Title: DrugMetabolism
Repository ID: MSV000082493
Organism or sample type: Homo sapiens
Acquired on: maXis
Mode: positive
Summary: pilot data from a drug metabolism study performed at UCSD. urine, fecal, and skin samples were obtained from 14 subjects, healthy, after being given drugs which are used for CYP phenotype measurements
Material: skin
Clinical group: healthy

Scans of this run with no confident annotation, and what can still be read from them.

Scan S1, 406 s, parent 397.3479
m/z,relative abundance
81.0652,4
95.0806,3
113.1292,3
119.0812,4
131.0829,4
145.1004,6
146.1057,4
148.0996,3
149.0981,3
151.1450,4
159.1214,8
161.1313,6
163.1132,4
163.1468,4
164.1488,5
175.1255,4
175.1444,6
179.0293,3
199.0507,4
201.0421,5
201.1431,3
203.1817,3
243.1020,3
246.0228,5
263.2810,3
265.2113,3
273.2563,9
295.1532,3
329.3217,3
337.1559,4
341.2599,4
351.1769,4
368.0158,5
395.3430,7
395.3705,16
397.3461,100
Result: Best ion formula, uncertain: C28H45O+. A better scan would help confirm this.

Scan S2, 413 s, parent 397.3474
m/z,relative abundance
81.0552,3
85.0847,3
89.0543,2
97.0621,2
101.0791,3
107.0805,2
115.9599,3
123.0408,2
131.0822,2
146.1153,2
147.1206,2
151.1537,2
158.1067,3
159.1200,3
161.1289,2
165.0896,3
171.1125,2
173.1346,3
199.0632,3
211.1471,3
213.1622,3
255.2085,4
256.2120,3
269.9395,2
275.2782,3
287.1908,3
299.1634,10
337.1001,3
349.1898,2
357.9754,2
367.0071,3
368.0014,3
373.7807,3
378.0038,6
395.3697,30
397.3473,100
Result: The ion is C28H45O+. A better scan would help confirm this.

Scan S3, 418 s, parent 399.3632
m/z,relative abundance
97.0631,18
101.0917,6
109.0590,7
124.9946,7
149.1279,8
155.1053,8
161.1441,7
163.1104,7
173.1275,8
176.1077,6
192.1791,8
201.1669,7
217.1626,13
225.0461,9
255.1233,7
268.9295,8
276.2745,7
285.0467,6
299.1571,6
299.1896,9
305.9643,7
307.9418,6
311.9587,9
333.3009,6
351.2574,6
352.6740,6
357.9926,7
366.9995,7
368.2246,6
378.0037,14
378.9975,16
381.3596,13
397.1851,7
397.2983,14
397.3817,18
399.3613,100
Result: Best ion formula, uncertain: C28H47O+. A better scan would help confirm this.

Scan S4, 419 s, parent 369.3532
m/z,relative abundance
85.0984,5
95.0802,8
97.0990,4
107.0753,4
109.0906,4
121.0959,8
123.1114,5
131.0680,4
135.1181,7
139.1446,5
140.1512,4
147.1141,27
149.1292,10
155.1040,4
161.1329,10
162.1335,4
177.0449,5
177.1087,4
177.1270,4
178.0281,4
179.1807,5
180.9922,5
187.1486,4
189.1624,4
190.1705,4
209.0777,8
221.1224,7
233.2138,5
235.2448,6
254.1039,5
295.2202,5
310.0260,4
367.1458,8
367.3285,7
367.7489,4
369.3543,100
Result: Best ion formula, uncertain: C27H45+. A better scan would help confirm this.

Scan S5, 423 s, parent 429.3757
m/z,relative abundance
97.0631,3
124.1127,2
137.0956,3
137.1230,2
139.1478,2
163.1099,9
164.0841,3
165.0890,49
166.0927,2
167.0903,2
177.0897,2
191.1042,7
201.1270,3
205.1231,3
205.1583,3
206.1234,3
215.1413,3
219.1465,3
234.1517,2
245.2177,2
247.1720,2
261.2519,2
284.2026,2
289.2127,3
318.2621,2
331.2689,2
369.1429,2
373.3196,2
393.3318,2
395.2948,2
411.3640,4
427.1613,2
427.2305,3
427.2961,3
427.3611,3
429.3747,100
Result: Best ion formula, uncertain: C29H49O2+.
Peaks: m/z 97.0631 C6H9O+ | m/z 137.0956 C9H13O+ | m/z 163.1099 C11H15O+ | m/z 165.0890 C10H13O2+ | m/z 177.0897 C11H13O2+ | m/z 191.1042 C12H15O2+ | m/z 201.1270 C14H17O+ | m/z 205.1231 C13H17O2+ | m/z 205.1583 C14H21O+ | m/z 215.1413 C15H19O+ | m/z 289.2127 C19H29O2+ loss of C10H20 | m/z 411.3640 C29H47O+ loss of H2O | m/z 429.3747 C29H49O2+ precursor

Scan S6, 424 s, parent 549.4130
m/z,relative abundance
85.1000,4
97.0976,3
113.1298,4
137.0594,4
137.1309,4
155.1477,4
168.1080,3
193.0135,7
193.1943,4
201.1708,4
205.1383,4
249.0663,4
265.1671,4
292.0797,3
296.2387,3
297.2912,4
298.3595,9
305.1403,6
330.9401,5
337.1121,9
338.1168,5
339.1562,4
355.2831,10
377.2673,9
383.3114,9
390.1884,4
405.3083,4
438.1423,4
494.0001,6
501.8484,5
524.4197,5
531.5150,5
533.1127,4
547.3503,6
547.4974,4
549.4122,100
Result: Best ion formula, uncertain: C31H58NaO6+. A better scan would help confirm this.

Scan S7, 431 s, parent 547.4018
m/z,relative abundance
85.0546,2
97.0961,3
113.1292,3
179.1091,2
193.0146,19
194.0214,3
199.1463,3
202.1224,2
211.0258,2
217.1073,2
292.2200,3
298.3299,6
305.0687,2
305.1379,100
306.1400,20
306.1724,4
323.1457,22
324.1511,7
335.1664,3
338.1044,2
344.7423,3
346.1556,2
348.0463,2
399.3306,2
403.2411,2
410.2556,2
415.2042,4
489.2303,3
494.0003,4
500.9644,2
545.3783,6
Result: Tentatively Tris(2-ethylhexyl)trimellitate, CCCCC(CC)COC(=O)c1ccc(C(=O)OCC(CC)CCCC)c(C(=O)OCC(CC)CCCC)c1 or a related isomer (C33H54O6, [M+H]+). A better scan would help confirm this.
Peaks: m/z 305.1379 C17H21O5+ | m/z 323.1457 C17H23O6+
Candidates for C33H54O6 [M+H]+, with the chance of each: Tris(2-ethylhexyl)trimellitate, CCCCC(CC)COC(=O)c1ccc(C(=O)OCC(CC)CCCC)c(C(=O)OCC(CC)CCCC)c1 37% | trioctyl benzene-1,2,4-tricarboxylate, CCCCCCCCOC(=O)c1ccc(C(=O)OCCCCCCCC)c(C(=O)OCCCCCCCC)c1 19% | tris(2-methylheptyl) benzene-1,2,4-tricarboxylate, CCCCCC(C)COC(=O)c1ccc(C(=O)OCC(C)CCCCC)c(C(=O)OCC(C)CCCCC)c1 8% | CCCCCC(C)COC(=O)c1ccc(C(=O)OCCC(C)CCCC)c(C(=O)OCCCCC(C)CC)c1 3% | not listed 33%

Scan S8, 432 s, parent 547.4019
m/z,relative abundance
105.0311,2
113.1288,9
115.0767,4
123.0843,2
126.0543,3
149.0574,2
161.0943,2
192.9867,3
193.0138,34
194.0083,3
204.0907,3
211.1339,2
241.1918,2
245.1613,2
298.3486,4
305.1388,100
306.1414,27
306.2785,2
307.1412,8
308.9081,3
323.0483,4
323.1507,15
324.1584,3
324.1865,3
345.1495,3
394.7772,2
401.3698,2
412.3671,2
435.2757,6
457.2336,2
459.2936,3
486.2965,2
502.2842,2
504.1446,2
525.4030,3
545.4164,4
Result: Tentatively Tris(2-ethylhexyl)trimellitate, CCCCC(CC)COC(=O)c1ccc(C(=O)OCC(CC)CCCC)c(C(=O)OCC(CC)CCCC)c1 or a related isomer (C33H54O6, [M+H]+). A better scan would help confirm this.
Peaks: m/z 193.0138 C9H5O5+ | m/z 305.1388 C17H21O5+ | m/z 323.1507 C17H23O6+ | m/z 435.2757 C25H39O6+ loss of C8H16
Candidates for C33H54O6 [M+H]+, with the chance of each: Tris(2-ethylhexyl)trimellitate, CCCCC(CC)COC(=O)c1ccc(C(=O)OCC(CC)CCCC)c(C(=O)OCC(CC)CCCC)c1 35% | trioctyl benzene-1,2,4-tricarboxylate, CCCCCCCCOC(=O)c1ccc(C(=O)OCCCCCCCC)c(C(=O)OCCCCCCCC)c1 16% | tris(2-methylheptyl) benzene-1,2,4-tricarboxylate, CCCCCC(C)COC(=O)c1ccc(C(=O)OCC(C)CCCCC)c(C(=O)OCC(C)CCCCC)c1 9% | CCCCCC(C)COC(=O)c1ccc(C(=O)OCCC(C)CCCC)c(C(=O)OCCCCC(C)CC)c1 3% | not listed 37%

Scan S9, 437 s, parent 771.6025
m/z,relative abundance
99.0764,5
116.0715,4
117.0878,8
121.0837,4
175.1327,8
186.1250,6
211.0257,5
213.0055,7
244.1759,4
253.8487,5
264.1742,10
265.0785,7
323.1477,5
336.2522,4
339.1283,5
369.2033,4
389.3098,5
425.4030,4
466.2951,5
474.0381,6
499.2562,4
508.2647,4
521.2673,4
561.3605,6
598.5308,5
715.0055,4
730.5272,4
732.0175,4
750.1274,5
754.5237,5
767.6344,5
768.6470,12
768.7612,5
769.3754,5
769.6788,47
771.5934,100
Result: Low-mass fragments fit 121.0837 C5H13O3+, 116.0715 C5H10NO2+. No confident formula. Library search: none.

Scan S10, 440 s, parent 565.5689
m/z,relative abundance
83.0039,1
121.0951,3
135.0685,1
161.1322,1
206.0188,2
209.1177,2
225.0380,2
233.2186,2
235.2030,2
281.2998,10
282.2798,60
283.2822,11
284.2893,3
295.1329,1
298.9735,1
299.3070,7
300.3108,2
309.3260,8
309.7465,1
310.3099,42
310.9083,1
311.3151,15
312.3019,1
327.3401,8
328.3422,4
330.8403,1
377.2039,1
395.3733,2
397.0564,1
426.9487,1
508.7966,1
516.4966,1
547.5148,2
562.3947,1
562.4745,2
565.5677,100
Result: [M+H]+ of C36H72N2O2; probably N-[2-(hexadecanoylamino)ethyl]octadecanamide, CCCCCCCCCCCCCCCCCC(=O)NCCNC(=O)CCCCCCCCCCCCCCC or a near isomer.
Peaks: m/z 121.0951 C4H13N2O2+ | m/z 282.2798 C18H36NO+ | m/z 299.3070 C18H39N2O+ | m/z 309.3260 C20H41N2+ | m/z 310.3099 C20H40NO+ | m/z 565.5677 C36H73N2O2+ precursor
Candidates for C36H72N2O2 [M+H]+, with the chance of each: N-[2-(hexadecanoylamino)ethyl]octadecanamide, CCCCCCCCCCCCCCCCCC(=O)NCCNC(=O)CCCCCCCCCCCCCCC 71% | not listed 29%

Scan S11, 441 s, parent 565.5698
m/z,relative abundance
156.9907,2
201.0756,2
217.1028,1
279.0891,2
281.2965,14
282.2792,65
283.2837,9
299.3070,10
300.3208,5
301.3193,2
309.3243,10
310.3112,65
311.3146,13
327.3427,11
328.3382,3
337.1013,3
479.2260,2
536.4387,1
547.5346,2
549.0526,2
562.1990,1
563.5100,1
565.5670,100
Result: [M+H]+ of C36H72N2O2; probably N-[2-(hexadecanoylamino)ethyl]octadecanamide, CCCCCCCCCCCCCCCCCC(=O)NCCNC(=O)CCCCCCCCCCCCCCC or a near isomer.
Peaks: m/z 281.2965 C18H37N2+ | m/z 282.2792 C18H36NO+ | m/z 299.3070 C18H39N2O+ | m/z 309.3243 C20H41N2+ | m/z 310.3112 C20H40NO+ | m/z 565.5670 C36H73N2O2+ precursor
Candidates for C36H72N2O2 [M+H]+, with the chance of each: N-[2-(hexadecanoylamino)ethyl]octadecanamide, CCCCCCCCCCCCCCCCCC(=O)NCCNC(=O)CCCCCCCCCCCCCCC 71% | not listed 29%

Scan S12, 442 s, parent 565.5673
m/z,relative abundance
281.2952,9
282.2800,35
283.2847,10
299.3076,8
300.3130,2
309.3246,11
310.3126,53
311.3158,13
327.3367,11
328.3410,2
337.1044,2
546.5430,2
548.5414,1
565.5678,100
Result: The ion is C36H73N2O2+.

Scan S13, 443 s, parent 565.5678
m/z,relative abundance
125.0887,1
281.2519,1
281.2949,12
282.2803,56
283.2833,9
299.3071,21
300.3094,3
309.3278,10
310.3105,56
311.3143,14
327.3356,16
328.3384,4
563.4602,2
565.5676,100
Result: [M+H]+ of C36H72N2O2; probably N-[2-(hexadecanoylamino)ethyl]octadecanamide, CCCCCCCCCCCCCCCCCC(=O)NCCNC(=O)CCCCCCCCCCCCCCC or a near isomer. Likely class: Fatty Acyls.
Peaks: m/z 281.2949 C18H37N2+ | m/z 282.2803 C18H36NO+ | m/z 299.3071 C18H39N2O+ | m/z 309.3278 C20H41N2+ | m/z 310.3105 C20H40NO+ | m/z 327.3356 C20H43N2O+ | m/z 565.5676 C36H73N2O2+ precursor
Candidates for C36H72N2O2 [M+H]+, with the chance of each: N-[2-(hexadecanoylamino)ethyl]octadecanamide, CCCCCCCCCCCCCCCCCC(=O)NCCNC(=O)CCCCCCCCCCCCCCC 73% | not listed 27%

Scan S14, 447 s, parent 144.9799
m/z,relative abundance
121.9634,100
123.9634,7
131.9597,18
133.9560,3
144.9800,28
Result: Likely inorganic or metal-containing ion. A better scan would help confirm this.

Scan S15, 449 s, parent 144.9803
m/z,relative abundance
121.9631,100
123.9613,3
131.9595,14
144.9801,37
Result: Likely inorganic or metal-containing ion. A better scan would help confirm this.
